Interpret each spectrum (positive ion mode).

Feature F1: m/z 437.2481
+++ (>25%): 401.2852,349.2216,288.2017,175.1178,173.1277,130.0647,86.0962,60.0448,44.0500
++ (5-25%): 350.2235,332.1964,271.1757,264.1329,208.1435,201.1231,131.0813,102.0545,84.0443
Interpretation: Small ions: 131.0813 C5H11N2O2+, 130.0647 C9H8N+, 102.0545 C4H8NO2+, 86.0962 C5H12N+, 84.0443 C4H6NO+, 60.0448 C2H6NO+, 44.0500 C2H6N+. Commonly read as 130.0647 (indole methylene), 86.0962 (leucine or isoleucine immonium), though other structures fit. RT 23.2 min.

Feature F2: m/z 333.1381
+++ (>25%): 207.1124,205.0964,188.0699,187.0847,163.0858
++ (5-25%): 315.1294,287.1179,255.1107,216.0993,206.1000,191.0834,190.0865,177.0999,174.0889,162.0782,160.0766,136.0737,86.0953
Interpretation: Unknown. RT 23.2 min.

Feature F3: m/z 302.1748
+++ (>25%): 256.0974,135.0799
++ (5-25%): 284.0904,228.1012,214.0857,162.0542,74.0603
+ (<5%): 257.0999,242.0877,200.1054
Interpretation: Composition C18H24NO3+; not identified further. Some main peaks are unassigned, so the spectrum may be mixed. RT 23.3 min.

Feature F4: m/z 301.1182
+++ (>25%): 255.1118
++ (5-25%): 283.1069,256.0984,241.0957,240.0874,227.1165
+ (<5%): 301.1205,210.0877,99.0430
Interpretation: Likely formula C16H16N2O4 ([M+H]+, ion C16H17N2O4+). RT 23.3 min.
Assigned peaks: 301.1205 C16H17N2O4+ precursor; 283.1069 C16H15N2O3+ loss of H2O; 255.1118 C15H15N2O2+ loss of CH2O2; 241.0957 C14H13N2O2+ loss of C2H4O2; 227.1165 C14H15N2O+ loss of C2H2O3; 99.0430 C5H7O2+

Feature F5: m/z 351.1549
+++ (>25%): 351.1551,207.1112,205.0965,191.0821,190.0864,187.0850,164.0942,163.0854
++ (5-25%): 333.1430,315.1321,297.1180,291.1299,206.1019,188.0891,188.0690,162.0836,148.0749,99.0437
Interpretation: Losses from the precursor: H2O to 333.1430, 2 H2O to 315.1321, C6H10O4 to 205.0965, C8H13NO5 to 148.0749. Small ions: 99.0437 C5H7O2+. RT 23.4 min.

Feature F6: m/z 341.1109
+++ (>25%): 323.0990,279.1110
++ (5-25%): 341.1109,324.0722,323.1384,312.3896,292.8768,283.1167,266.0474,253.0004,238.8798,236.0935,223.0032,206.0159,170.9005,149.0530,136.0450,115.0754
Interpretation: Tentative formulas, best first: C19H15F2N2O2+ (score 0.47, explains 50%). Losses from the precursor: H2O to 323.0990. Small ions: 115.0754 C6H11O2+. RT 23.4 min.

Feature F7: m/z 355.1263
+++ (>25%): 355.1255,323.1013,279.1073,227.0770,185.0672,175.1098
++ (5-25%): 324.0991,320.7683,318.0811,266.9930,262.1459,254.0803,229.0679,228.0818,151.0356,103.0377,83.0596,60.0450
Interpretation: Likely formula C17H20N2O5 ([M+Na]+, ion C17H20N2NaO5+). This ion alone may not settle the call. RT 23.6 min.
Assigned peaks: 355.1255 C17H20N2NaO5+ precursor; 254.0803 C15H12NO3+; 185.0672 C9H10N2NaO+; 175.1098 C10H16NaO+; 151.0356 C6H8NaO3+; 83.0596 C4H7N2+; 60.0450 C2H6NO+

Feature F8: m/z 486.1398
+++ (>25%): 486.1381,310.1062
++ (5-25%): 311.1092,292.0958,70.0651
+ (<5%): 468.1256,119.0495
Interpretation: [M+H]+ of C24H23NO10; a weak lead is O=C(CCc1nc(-c2ccc(O)cc2)c(-c2ccccc2)o1)OC1OC(C(=O)O)C(O)C(O)C1O or something close to it. RT 23.8 min.
Chance of each structure for C24H23NO10 [M+H]+: O=C(CCc1nc(-c2ccc(O)cc2)c(-c2ccccc2)o1)OC1OC(C(=O)O)C(O)C(O)C1O 0.36; O=C(O)CCc1nc(-c2ccc(OC3OC(C(=O)O)C(O)C(O)C3O)cc2)c(-c2ccccc2)o1 0.14; other 0.50
Assigned peaks: 486.1381 C24H24NO10+ precursor; 468.1256 C24H22NO9+ loss of H2O; 310.1062 C18H16NO4+; 292.0958 C18H14NO3+; 119.0495 C8H7O+; 70.0651 C4H8N+

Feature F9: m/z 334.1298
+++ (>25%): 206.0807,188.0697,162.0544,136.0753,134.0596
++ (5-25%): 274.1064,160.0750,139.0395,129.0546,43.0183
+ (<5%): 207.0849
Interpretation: Tentative formulas, best first: C17H20NO6+ (score 0.20, explains 87%). Small ions: 136.0753 C8H10NO+, 129.0546 C6H9O3+, 43.0183 C2H3O+. Commonly read as 136.0753 (tyrosine immonium), though other structures fit. RT 23.8 min.

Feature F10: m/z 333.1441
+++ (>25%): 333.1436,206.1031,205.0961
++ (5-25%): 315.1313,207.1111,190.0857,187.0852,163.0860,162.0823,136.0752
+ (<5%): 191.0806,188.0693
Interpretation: Reads as calcium adduct ion (CaC11H25N4O5+). RT 24.0 min.

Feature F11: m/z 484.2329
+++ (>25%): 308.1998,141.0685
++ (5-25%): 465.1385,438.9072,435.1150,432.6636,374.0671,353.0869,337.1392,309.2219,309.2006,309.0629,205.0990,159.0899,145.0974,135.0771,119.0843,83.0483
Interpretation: Best ion formula, uncertain: C27H34NO7+. RT 24.0 min.

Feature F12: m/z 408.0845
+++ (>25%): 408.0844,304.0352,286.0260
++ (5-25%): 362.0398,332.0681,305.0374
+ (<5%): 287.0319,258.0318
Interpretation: Tentatively CCOC(=O)c1c(COCC(=O)O)nc(C)c(C(=O)O)c1-c1ccccc1Cl (C19H18ClNO7, [M+H]+). Likely class: Benzene and substituted derivatives. RT 24.0 min.
Chance of each structure for C19H18ClNO7 [M+H]+: CCOC(=O)c1c(COCC(=O)O)nc(C)c(C(=O)O)c1-c1ccccc1Cl 0.70; CCOC(=O)c1c(C)nc(CO)c(C(=O)OCC(=O)O)c1-c1ccccc1Cl (in silico) 0.03; other 0.27
Assigned peaks: 408.0844 C19H19ClNO7+ precursor; 332.0681 C17H15ClNO4+ loss of C2H4O3; 304.0352 C15H11ClNO4+; 286.0260 C15H9ClNO3+; 258.0318 C14H9ClNO2+

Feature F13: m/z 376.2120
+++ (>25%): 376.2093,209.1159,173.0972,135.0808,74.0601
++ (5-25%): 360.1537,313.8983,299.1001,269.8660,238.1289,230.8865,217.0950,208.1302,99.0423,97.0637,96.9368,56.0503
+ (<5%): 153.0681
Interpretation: Composition C21H30NO5+; not identified further. Likely class: Benzene and substituted derivatives. RT 24.1 min.
Chance of each structure: Bisphenol A (2,3-dihydroxypropyl) glycidyl ether, CC(C)(c1ccc(OCC(O)CO)cc1)c1ccc(OCC2CO2)cc1 as [M+NH4]+ 0.24; CC(C)(c1ccc(OCC(O)CN)cc1)c1ccc(OCC(O)CO)cc1 as [M+H]+ 0.18; other 0.58
Assigned peaks: 376.2093 C21H30NO5+ precursor; 209.1159 C12H17O3+; 135.0808 C9H11O+; 97.0637 C6H9O+; 74.0601 C3H8NO+; 56.0503 C3H6N+

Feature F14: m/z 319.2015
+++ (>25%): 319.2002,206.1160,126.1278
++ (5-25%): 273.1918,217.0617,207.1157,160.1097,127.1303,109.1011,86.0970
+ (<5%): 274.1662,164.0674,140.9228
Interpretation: Likely formula C18H26N2O3 ([M+H]+, ion C18H27N2O3+). RT 24.2 min.

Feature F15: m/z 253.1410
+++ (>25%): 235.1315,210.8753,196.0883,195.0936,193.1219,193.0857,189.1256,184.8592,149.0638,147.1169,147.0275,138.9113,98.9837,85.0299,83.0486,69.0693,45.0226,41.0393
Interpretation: Losses from the precursor: CH2O2 + H2O to 189.1256. Small ions: 69.0693 C5H9+. RT 24.2 min.

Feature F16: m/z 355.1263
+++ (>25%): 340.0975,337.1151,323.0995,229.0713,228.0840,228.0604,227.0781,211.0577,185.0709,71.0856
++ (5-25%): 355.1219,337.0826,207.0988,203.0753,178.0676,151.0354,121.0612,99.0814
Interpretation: Tentative formulas, best first: C17H18F3N2O3+ (score 0.62, explains 79%); C17H20N2NaO5+ (score 0.15, explains 66%). The first would be C17H17F3N2O3 as [M+H]+. Under C17H18F3N2O3+: fragments: 337.1151 C17H16F3N2O2+, 323.0995 C16H14F3N2O2+, 228.0840 C8H13F3NO3+, 228.0604 C14H8F2N+, 227.0781 C11H10F3N2+, 211.0577 C8H10F3O3+, 207.0988 C10H14F3O+, 178.0676 C7H10F2NO2+, 121.0612 C3H9N2O3+, 71.0856 C5H11+. Losses from the precursor: H2O to 337.1151, CH4O to 323.0995. RT 24.3 min.

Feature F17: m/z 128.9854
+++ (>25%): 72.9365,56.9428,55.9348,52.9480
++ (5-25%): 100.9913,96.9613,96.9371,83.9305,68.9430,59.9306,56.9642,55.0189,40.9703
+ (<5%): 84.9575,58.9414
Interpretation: Reads as inorganic or metal-containing ion. RT 24.4 min.

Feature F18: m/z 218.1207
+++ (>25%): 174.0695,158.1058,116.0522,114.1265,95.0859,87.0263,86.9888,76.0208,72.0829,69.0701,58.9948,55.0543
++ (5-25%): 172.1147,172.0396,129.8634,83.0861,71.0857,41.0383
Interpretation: Best ion formula, uncertain: C10H20NO2S+. Likely class: Carboxylic acids and derivatives. RT 24.5 min.
Chance of each structure for C10H19NO2S [M+H]+: 2-hexyl-1,3-thiazolidine-4-carboxylic acid, CCCCCCC1NC(C(=O)O)CS1 0.16; other 0.84
Assigned peaks: 172.1147 C9H18NS+ loss of CH2O2; 116.0522 C5H10NS+; 114.1265 C7H16N+; 95.0859 C7H11+; 87.0263 C4H7S+; 86.9888 C3H3OS+; 83.0861 C6H11+; 76.0208 C2H6NS+; 71.0857 C5H11+; 69.0701 C5H9+; 58.9948 C2H3S+; 55.0543 C4H7+; 41.0383 C3H5+

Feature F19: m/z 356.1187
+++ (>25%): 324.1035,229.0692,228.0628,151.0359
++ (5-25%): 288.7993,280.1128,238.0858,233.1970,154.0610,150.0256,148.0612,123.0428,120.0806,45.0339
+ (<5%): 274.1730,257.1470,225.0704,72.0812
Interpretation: Small ions: 120.0806 C8H10N+, 45.0339 C2H5O+. Commonly read as 120.0806 (phenylalanine immonium), though other structures fit. RT 24.5 min.

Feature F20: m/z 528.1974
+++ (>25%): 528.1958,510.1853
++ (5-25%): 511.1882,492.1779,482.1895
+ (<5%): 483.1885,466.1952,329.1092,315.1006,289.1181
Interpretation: Best ion formula, uncertain: C26H30N3O9+. RT 24.5 min.
Assigned peaks: 528.1958 C26H30N3O9+ precursor; 510.1853 C26H28N3O8+ loss of H2O; 482.1895 C25H28N3O7+ loss of CH2O2; 466.1952 C25H28N3O6+ loss of CH2O3; 315.1006 C21H15O3+; 289.1181 C15H17N2O4+

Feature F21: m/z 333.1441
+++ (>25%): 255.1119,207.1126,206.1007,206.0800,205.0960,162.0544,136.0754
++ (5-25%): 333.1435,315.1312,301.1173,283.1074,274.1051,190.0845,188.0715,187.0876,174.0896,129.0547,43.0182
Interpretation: Best ion formula, uncertain: C17H21N2O5+. RT 24.6 min.
Assigned peaks: 333.1435 C17H21N2O5+ precursor; 301.1173 C16H17N2O4+ loss of CH4O; 283.1074 C16H15N2O3+ loss of CH6O2; 255.1119 C15H15N2O2+ loss of C2H6O3; 207.1126 C11H15N2O2+; 206.0800 C11H12NO3+; 205.0960 C11H13N2O2+; 162.0544 C9H8NO2+; 136.0754 C8H10NO+; 129.0547 C6H9O3+; 43.0182 C2H3O+

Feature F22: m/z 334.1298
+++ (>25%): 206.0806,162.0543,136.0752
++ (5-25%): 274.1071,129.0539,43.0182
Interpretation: Tentative formulas, best first: C17H20NO6+ (score 0.18, explains 87%). Small ions: 136.0752 C8H10NO+, 43.0182 C2H3O+. Commonly read as 136.0752 (tyrosine immonium), though other structures fit. RT 24.6 min.

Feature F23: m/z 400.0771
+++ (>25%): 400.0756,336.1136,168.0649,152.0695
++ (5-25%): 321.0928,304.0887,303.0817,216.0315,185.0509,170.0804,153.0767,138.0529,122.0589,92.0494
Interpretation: Likely COc1ccnc(CS(=O)(=O)c2nc3ccc(OC(F)F)cc3[nH]2)c1OC (C16H15F2N3O5S, [M+H]+). Likely class: Benzimidazoles. RT 24.6 min.
Chance of each structure for C16H15F2N3O5S [M+H]+: COc1ccnc(CS(=O)(=O)c2nc3ccc(OC(F)F)cc3[nH]2)c1OC 0.79; other 0.21
Assigned peaks: 400.0756 C16H16F2N3O5S+ precursor; 336.1136 C16H16F2N3O3+ loss of O2S; 304.0887 C15H12F2N3O2+ loss of CH4O3S; 216.0315 C8H10NO4S+; 152.0695 C8H10NO2+; 122.0589 C7H8NO+

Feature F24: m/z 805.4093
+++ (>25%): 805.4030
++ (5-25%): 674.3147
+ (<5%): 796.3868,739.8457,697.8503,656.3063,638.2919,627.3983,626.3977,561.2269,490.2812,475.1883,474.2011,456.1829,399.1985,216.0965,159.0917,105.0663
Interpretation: [M+H]+ of C37H56N8O12; a weak lead is CC(C)CC(NC(=O)C(C)NC(=O)C(CO)NC(=O)C(CC(C)C)NC(=O)C(Cc1c[nH]c2ccccc12)NC(=O)C(CCC(=O)O)NC(=O)C(N)CO)C(=O)O or something close to it. This scan alone may not settle the call. RT 24.7 min.
Assigned peaks: 805.4030 C37H57N8O12+ precursor; 475.1883 C16H27N8O9+; 159.0917 C10H11N2+; 105.0663 C3H9N2O2+

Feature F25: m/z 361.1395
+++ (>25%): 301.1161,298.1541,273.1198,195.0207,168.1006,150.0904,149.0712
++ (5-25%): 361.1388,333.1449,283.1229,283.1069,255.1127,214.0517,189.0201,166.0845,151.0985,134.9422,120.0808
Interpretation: Likely formula C18H20N2O6 ([M+H]+, ion C18H21N2O6+). This scan alone may not settle the call. RT 24.8 min.
Chance of each structure for C18H20N2O6 [M+H]+: CC1=C(CCC(=O)O)C(=Cc2[nH]c(C=O)c(C)c2CCC(=O)O)NC1=O (in silico) 0.08; Cc1c(-c2[nH]c(C=O)c(CCC(=O)O)c2C)[nH]c(C=O)c1CCC(=O)O (in silico) 0.03; Cc1c(C=O)[nH]c(-c2[nH]c(C=O)c(C)c2CCC(=O)O)c1CCC(=O)O (in silico) 0.03; other 0.86
Assigned peaks: 361.1388 C18H21N2O6+ precursor; 333.1449 C17H21N2O5+ loss of CO; 283.1069 C16H15N2O3+ loss of C2H6O3; 255.1127 C15H15N2O2+; 168.1006 C9H14NO2+; 151.0985 C9H13NO+•; 150.0904 C9H12NO+; 149.0712 C8H9N2O+; 120.0808 C8H10N+

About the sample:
Organism: Homo sapiens
Instrument: 6545 Q-TOF LC/MS
Project: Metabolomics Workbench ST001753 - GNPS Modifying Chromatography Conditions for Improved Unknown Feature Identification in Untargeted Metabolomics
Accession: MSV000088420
